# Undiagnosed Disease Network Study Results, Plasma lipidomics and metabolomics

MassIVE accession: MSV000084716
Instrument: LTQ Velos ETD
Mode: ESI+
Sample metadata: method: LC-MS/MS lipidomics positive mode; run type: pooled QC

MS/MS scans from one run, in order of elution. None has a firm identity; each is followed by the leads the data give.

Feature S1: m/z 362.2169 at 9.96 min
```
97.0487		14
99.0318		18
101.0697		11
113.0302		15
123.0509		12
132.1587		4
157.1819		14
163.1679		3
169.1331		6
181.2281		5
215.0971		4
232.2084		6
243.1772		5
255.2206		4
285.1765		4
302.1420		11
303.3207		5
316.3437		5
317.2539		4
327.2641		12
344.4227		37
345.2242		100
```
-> The ion is C17H32NO7+. This scan alone may not settle the call.

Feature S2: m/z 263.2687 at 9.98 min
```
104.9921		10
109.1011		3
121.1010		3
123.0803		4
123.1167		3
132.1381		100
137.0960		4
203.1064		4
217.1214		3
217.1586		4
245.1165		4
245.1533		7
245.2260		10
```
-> Ion formula probably C14H35N2O2+. Confidence 0.74.
Peak assignments: 132.1381: C7H18NO+

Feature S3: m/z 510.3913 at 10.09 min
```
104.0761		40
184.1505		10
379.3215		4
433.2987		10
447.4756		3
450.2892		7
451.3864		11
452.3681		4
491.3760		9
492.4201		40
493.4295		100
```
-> Ion formula probably C26H57NO6P+.

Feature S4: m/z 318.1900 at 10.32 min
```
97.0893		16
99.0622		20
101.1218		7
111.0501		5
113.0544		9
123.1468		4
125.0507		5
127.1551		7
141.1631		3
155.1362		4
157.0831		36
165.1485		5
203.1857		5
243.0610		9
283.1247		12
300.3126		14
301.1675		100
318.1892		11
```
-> The ion is C15H28NO6+. This scan alone may not settle the call.

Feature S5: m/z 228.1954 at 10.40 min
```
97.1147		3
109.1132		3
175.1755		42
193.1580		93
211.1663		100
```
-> The ion is C13H26NO2+. This scan alone may not settle the call.

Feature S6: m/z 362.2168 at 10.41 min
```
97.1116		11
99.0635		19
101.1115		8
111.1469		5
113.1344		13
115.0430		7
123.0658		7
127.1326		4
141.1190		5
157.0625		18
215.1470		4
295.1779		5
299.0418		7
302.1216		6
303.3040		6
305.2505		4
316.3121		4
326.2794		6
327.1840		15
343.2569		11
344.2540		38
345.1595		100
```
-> The ion is C17H32NO7+. This scan alone may not settle the call.

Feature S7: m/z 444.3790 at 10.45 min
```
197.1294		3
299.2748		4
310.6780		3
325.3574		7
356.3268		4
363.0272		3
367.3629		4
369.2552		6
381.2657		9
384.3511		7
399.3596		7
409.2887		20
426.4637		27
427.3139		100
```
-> Reads as siloxane background ion. This scan alone may not settle the call. Confidence 0.93.

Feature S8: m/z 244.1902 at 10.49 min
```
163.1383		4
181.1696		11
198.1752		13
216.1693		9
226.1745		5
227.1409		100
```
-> Ion formula probably C13H26NO3+. This scan alone may not settle the call. Some main peaks are unassigned, so the spectrum may be mixed.
